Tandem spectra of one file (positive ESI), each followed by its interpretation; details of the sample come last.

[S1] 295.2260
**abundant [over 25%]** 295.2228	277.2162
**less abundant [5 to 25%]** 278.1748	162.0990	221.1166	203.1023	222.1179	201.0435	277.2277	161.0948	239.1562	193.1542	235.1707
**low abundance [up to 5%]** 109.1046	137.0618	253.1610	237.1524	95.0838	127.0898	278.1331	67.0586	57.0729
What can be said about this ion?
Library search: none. Formula: undetermined. Precursor loses H2O to 277.2162. tR 0.1 min.

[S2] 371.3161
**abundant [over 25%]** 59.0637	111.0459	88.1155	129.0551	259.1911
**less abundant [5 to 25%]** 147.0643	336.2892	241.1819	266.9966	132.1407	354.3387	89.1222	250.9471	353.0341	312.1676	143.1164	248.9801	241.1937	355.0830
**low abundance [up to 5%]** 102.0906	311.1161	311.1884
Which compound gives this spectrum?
Best ion formula, uncertain: C22H43O4+. This spectrum alone may not be enough to confirm it. tR 0.1 min.

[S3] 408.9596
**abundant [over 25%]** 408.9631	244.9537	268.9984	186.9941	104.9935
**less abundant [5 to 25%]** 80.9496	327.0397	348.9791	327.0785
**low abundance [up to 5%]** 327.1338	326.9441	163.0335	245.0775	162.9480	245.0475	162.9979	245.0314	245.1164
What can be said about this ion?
Likely salt cluster ion: C8H12O8ClNa6+. Estimated probability 0.92. tR 0.4 min.

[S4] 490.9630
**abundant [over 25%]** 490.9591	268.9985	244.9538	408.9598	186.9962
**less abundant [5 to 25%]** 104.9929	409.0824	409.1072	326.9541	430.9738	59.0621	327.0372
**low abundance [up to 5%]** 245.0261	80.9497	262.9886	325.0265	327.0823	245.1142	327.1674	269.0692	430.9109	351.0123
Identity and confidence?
Likely salt cluster ion: C10H15O10ClNa7+. Estimated probability 0.64. tR 0.4 min.

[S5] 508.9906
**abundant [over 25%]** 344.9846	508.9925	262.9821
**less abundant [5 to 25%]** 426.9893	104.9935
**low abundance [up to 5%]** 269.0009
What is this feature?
Reads as inorganic or metal-containing ion. Estimated probability 0.80. tR 0.4 min.

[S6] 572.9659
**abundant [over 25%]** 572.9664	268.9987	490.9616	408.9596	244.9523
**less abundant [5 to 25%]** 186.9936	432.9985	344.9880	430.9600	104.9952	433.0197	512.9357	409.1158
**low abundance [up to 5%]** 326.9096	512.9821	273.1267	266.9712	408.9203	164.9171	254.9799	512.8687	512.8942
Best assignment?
Likely salt cluster ion: C12H18O12ClNa8+. Estimated probability 0.82. tR 0.4 min.

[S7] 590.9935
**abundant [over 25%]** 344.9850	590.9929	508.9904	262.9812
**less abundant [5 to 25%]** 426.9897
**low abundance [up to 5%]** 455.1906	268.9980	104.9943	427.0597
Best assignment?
Reads as inorganic or metal-containing ion. Estimated probability 0.80. tR 0.4 min.

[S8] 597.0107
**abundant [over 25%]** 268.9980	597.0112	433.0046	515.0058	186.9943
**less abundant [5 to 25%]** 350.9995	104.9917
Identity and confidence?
Likely salt cluster ion: C14H21O14Na8+. Estimated probability 0.87. tR 0.4 min.

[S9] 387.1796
**abundant [over 25%]** 387.1800 [C22H27O6+ precursor]	105.0706 [C8H9+]
**less abundant [5 to 25%]** 121.0639 [C8H9O+]
**low abundance [up to 5%]** 267.1225	281.1014	119.0496	369.1691
Identity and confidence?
Best ion formula, uncertain: C22H27O6+. A better scan would help confirm this. Estimated probability 0.64. tR 0.5 min.
Ranked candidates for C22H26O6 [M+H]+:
- Cc1ccc(C2OC3COC(c4ccc(C)cc4)OC3C(C(O)CO)O2)cc1, p=0.28
- Cc1ccc(C2OCC(C(O)C(O)C3COC(c4ccc(C)cc4)O3)O2)cc1, p=0.03
- something else, p=0.69

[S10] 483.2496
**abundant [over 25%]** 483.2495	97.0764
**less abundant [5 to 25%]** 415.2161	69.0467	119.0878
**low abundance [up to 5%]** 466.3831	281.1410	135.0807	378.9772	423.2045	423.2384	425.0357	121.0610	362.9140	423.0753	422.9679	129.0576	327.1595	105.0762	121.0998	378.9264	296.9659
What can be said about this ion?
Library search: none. Formula: undetermined. Low-mass fragments fit 135.0807 C9H11O+, 97.0764 C5H9N2+. tR 0.6 min.

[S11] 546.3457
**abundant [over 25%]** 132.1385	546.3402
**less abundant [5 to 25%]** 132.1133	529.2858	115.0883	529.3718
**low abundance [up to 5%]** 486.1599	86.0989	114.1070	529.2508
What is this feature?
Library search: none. Formula: undetermined. Low-mass fragments fit 132.1385 C7H18NO+, 132.1133 C5H14N3O+. tR 0.6 min.

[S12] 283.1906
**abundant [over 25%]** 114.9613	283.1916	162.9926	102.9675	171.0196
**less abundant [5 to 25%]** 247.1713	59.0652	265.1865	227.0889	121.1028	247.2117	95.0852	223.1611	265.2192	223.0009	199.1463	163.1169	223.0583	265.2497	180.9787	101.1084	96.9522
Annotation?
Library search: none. Formula: undetermined. Low-mass fragments fit 95.0852 C7H11+. tR 0.7 min.

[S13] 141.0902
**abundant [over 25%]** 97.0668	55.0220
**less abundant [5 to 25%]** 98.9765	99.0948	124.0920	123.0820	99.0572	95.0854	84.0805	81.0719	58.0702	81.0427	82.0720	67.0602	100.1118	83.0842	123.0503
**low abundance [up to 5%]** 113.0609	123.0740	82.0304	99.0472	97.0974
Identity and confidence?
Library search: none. Formula: undetermined. Precursor loses CH2O2 to 95.0854. Low-mass fragments fit 95.0854 C7H11+, 84.0805 C5H10N+. tR 0.8 min.

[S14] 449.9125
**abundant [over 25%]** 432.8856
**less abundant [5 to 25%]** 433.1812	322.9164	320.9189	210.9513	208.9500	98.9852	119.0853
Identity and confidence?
Reads as inorganic or metal-containing ion. Estimated probability 0.80. tR 0.9 min.

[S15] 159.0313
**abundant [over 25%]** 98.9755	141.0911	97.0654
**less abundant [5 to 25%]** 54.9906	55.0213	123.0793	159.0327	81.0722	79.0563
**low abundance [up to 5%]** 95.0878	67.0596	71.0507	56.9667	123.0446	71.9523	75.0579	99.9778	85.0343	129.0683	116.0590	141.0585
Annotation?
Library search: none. Formula: undetermined. tR 0.9 min.

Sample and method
Material: standard lipid mix
Run type: standard
Title: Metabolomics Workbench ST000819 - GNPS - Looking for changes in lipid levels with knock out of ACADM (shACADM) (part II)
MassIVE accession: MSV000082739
